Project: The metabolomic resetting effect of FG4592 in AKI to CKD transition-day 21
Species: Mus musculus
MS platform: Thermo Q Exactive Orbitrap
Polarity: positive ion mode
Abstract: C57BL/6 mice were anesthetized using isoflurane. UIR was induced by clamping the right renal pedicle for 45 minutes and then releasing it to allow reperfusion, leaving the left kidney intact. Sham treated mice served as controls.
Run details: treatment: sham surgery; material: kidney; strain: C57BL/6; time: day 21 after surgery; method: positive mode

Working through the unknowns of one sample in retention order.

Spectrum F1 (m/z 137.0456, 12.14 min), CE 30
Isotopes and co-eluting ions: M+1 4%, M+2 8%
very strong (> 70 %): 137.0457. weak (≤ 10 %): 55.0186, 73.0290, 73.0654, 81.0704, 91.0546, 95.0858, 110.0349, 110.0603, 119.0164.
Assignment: Composition C5H5N4O+; not identified further.

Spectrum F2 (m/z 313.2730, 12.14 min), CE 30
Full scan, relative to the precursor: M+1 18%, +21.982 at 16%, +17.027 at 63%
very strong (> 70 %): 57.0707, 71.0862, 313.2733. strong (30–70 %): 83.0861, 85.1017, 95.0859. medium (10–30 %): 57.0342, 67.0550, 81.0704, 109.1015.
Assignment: Likely the lipid MG 16:0 (C19H38O4, [M+H-H2O]+). Estimated probability 0.89.
Annotated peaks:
57.0342 C3H5O+
57.0707 C4H9+
67.0550 C5H7+
71.0862 C5H11+
81.0704 C6H9+
83.0861 C6H11+
85.1017 C6H13+
95.0859 C7H11+
109.1015 C8H13+
313.2733 precursor

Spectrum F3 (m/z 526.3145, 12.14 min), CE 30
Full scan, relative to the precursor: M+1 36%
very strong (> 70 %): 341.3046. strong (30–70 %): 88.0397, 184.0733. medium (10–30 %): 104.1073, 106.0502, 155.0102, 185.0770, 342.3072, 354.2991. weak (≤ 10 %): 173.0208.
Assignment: A weak lead: LPS 18:0, C24H48NO9P, [M+H]+. Estimated probability 0.92.
Annotated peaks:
88.0397 C3H6NO2+
104.1073 C5H14NO+
106.0502 C3H8NO3+
155.0102 C3H8O5P+
173.0208 C3H10O6P+
184.0733 C5H15NO4P+
341.3046 C21H41O3+ loss of C3H8NO6P

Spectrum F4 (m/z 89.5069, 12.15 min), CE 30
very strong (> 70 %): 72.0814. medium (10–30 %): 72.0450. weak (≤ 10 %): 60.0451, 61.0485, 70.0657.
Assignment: No confident formula. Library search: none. The spectrum may be mixed.

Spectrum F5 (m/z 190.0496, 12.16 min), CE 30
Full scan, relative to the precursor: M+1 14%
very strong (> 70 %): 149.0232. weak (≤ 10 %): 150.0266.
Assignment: Ion formula probably C10H8NO3+. Estimated probability 0.57.
Annotated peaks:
149.0232 C8H5O3+ loss of C2H3N

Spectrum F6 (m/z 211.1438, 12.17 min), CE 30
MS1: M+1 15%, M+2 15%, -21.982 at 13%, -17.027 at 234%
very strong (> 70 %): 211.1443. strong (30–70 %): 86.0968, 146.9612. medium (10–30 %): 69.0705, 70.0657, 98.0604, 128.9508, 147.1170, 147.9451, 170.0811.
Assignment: Ion formula probably C11H19N2O2+. Estimated probability 0.68.
Annotated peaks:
69.0705 C5H9+ loss of C6H10N2O2
70.0657 C4H8N+ loss of C7H11NO2
86.0968 C5H12N+ loss of C6H7NO2
98.0604 C5H8NO+ loss of C6H11NO
211.1443 precursor

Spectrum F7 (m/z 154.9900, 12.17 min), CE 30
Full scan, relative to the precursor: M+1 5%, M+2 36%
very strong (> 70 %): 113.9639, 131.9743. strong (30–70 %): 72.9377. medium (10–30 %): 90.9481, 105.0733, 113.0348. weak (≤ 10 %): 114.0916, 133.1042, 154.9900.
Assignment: Likely inorganic or metal-containing ion. Estimated probability 0.80.

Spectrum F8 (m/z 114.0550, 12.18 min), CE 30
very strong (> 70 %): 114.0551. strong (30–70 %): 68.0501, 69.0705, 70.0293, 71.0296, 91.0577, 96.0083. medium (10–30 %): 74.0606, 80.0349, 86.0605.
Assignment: Ion C5H8NO2+, likely [M+H]+ of C5H7NO2; structure open. The spectrum may be mixed.

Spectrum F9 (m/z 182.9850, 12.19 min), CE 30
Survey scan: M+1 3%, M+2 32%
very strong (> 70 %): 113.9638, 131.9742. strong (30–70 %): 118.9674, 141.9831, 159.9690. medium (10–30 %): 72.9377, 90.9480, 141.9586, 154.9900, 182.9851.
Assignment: Likely inorganic or metal-containing ion. Estimated probability 0.80.

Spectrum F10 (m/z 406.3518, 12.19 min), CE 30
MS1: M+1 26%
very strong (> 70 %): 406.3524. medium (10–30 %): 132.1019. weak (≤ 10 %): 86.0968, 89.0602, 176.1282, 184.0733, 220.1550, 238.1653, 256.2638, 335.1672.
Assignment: Formula candidates: C22H48NO5+ (score 0.82, explains 70%). Assuming C22H48NO5+: fragment formulas: 256.2638 C16H34NO+, 238.1653 C10H24NO5+, 220.1550 C10H22NO4+, 176.1282 C8H18NO3+. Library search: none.

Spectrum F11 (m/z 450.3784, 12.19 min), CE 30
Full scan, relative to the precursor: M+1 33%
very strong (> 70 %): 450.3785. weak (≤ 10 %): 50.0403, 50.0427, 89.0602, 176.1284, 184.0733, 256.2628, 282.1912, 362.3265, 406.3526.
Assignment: Ion C24H52NO6+, likely [M]+ of C24H52NO6; structure open. Likely class: Organonitrogen compounds. Estimated probability 0.88.
Annotated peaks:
176.1284 C8H18NO3+
282.1912 C12H28NO6+ loss of C12H24
362.3265 C20H44NO4+ loss of C4H8O2
406.3526 C22H48NO5+ loss of C2H4O
450.3785 precursor
Possible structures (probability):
CCCCCCCCCCCC[N+](CCO)(CCOCCO)CCOCCOCCO as [M]+ (in silico): 0.08
CCCCCCCCCCCC[N+](CCOCCO)(CCOCCO)CCOCCO as [M]+ (in silico): 0.05
CCCCCCCCCCCCN(CCOCCOCCO)CCOCCOCCO as [M+H]+: 0.04
other: 0.83

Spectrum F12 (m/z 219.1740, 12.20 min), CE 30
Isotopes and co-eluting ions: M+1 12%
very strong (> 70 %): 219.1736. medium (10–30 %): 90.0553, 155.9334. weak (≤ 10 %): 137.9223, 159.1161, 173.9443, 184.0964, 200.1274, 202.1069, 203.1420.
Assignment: Composition C15H23O+; not identified further. May be an in-source fragment.

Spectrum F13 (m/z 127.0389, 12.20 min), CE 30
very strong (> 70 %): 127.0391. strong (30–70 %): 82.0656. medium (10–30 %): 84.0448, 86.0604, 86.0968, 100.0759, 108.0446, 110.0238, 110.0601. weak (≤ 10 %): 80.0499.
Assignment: No confident formula. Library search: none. The spectrum may be mixed.

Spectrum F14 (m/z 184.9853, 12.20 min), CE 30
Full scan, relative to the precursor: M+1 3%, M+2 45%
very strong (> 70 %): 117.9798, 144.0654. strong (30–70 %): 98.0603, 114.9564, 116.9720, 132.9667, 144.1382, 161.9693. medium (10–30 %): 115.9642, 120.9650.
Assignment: Likely inorganic or metal-containing ion. Estimated probability 0.80.

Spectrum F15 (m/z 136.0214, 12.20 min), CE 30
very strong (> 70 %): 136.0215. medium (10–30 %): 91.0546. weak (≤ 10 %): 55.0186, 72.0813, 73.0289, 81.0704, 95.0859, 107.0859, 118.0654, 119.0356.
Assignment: Ion formula probably C7H6NS+. This spectrum alone may not be enough to confirm it. The spectrum may be mixed.

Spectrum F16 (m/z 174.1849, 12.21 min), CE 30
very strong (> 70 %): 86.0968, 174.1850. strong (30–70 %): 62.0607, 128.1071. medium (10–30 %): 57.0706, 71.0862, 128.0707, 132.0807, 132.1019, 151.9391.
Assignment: Ion C10H24NO+, likely [M+H]+ of C10H23NO; structure open. The spectrum may be mixed.

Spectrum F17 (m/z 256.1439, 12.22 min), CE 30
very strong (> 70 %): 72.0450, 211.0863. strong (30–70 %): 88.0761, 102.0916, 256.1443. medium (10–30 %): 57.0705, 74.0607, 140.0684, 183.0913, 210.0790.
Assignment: Ion C15H18N3O+, likely [M+H]+ of C15H17N3O; structure open. Estimated probability 0.70. The spectrum may be mixed.
Annotated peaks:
57.0705 C4H9+ loss of C11H9N3O
72.0450 C3H6NO+ loss of C12H12N2
74.0607 C3H8NO+ loss of C12H10N2
88.0761 C4H10NO+ loss of C11H8N2
102.0916 C5H12NO+ loss of C10H6N2
183.0913 C12H11N2+ loss of C3H7NO
210.0790 C13H10N2O+•
211.0863 C13H11N2O+ loss of C2H7N
256.1443 precursor
Possible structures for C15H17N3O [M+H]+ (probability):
CN(C)C(=O)Nc1ccc(Nc2ccccc2)cc1 (in silico): 0.16
other: 0.84

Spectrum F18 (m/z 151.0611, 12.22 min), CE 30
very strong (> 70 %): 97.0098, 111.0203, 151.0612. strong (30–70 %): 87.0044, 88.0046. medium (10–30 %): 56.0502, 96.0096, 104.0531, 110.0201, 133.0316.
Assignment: Ion formula probably C6H7N4O+. This spectrum alone may not be enough to confirm it. Some main peaks are unassigned, so the spectrum may be mixed.

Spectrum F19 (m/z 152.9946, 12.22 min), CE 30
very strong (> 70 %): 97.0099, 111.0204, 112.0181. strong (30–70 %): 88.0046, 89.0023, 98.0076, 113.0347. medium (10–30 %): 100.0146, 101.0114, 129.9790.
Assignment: No confident formula. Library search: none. The spectrum may be mixed.

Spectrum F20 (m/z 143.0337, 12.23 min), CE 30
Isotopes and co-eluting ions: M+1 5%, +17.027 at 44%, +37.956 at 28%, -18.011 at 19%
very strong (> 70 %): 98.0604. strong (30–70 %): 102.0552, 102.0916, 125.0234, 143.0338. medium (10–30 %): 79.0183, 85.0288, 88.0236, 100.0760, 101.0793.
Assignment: Losses from the precursor: H2O to 125.0234, CH2O2 + H2O to 79.0183. Low-mass fragments fit 125.0234 C6H5O3+, 85.0288 C4H5O2+, 79.0183 C5H3O+. No confident formula. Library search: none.

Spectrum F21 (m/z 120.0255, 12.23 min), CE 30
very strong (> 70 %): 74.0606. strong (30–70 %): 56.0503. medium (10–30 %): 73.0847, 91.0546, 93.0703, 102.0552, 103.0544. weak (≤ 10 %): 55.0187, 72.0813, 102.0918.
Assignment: No confident formula. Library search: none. The spectrum may be mixed.

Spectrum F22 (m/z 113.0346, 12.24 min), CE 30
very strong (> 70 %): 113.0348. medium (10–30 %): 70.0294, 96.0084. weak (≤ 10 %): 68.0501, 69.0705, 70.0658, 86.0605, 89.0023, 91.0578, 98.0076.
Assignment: Ion C4H5N2O2+, likely [M+H]+ of C4H4N2O2; structure open. Estimated probability 0.86.
Annotated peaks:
70.0294 C3H4NO+ loss of HNCO
96.0084 C4H2NO2+ loss of NH3
113.0348 precursor
Possible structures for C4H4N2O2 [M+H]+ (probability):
Uracil, O=c1cc[nH]c(=O)[nH]1: 0.15
other: 0.85

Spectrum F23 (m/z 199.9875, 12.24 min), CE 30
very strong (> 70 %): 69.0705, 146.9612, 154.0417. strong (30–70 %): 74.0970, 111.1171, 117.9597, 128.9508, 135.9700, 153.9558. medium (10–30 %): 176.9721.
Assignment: Likely inorganic or metal-containing ion. Estimated probability 0.80. The spectrum may be mixed.

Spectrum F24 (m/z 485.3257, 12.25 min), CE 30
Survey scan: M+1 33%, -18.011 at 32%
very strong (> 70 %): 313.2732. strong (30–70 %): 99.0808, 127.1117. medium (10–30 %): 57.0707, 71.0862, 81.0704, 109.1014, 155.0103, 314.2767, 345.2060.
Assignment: Composition C30H45O5+; not identified further. A better scan would help confirm this. Estimated probability 0.98.
Annotated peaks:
57.0707 C4H9+
71.0862 C5H11+
81.0704 C6H9+
99.0808 C6H11O+
109.1014 C8H13+
127.1117 C8H15O+
313.2732 C19H37O3+ loss of C11H8O2
345.2060 C21H29O4+ loss of C9H16O

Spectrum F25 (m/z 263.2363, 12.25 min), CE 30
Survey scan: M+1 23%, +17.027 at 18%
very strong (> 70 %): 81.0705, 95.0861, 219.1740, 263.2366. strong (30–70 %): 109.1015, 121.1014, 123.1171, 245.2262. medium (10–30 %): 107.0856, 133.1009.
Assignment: Losses from the precursor: H2O to 245.2262. Low-mass fragments fit 133.1009 C10H13+, 123.1171 C9H15+, 121.1014 C9H13+, 109.1015 C8H13+, 107.0856 C8H11+, 95.0861 C7H11+, 81.0705 C6H9+. No confident formula. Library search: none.

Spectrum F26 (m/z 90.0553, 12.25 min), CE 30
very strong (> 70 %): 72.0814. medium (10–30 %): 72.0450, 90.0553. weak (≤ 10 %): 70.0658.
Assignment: Composition C3H8NO2+; not identified further. Some main peaks are unassigned, so the spectrum may be mixed. The spectrum may be mixed.

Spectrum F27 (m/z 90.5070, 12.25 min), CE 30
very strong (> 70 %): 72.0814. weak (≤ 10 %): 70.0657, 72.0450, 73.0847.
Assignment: No confident formula. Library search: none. The spectrum may be mixed.

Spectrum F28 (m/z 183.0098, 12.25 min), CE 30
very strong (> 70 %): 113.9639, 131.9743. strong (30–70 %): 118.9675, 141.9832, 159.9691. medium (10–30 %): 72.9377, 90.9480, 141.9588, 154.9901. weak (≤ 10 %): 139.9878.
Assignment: Likely inorganic or metal-containing ion. Estimated probability 0.80. The spectrum may be mixed.

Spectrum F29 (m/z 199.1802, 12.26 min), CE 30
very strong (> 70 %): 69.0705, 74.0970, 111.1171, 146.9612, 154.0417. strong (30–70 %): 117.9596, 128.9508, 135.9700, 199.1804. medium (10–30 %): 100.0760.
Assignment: Ion C11H23N2O+, likely [M+H]+ of C11H22N2O; structure open. Some main peaks are unassigned, so the spectrum may be mixed. The spectrum may be mixed.

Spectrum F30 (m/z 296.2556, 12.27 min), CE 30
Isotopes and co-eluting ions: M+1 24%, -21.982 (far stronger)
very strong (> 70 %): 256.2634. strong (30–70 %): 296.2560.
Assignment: [M+Na]+ of C16H35NO2; probably Lauryldiethanolamine, CCCCCCCCCCCCN(CCO)CCO or a near isomer. Estimated probability 0.80.
Annotated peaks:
256.2634 C16H34NO+ loss of HNaO
296.2560 precursor
Possible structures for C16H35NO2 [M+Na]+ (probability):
Lauryldiethanolamine, CCCCCCCCCCCCN(CCO)CCO: 0.80
other: 0.20

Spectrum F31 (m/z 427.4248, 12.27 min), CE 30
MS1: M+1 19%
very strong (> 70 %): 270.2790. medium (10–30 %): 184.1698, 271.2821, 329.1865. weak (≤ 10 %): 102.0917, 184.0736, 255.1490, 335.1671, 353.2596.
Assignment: Formula candidates: C26H55N2O2+ (score 0.75, explains 59%). If right, neutral C26H54N2O2, [M+H]+. Assuming C26H55N2O2+: main product ions: 270.2790 C17H36NO+, 184.1698 C11H22NO+, 102.0917 C5H12NO+. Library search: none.

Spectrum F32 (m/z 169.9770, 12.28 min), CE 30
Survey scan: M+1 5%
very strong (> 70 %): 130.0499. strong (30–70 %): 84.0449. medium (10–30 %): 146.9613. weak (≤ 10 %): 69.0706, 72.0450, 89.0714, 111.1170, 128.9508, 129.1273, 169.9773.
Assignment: Probably not a sample metabolite as such: iron adduct ion, FeC4H6N2O2+. Estimated probability 0.97.

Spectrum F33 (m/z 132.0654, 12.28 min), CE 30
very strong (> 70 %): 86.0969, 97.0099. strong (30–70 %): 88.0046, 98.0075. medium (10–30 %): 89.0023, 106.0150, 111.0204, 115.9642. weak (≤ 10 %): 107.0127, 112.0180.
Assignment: Ion formula probably C5H10NO3+. Some main peaks are unassigned, so the spectrum may be mixed. The spectrum may be mixed.

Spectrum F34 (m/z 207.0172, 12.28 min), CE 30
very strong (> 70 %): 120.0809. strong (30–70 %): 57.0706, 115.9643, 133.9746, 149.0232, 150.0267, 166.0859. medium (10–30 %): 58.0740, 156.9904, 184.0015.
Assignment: No confident formula. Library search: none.
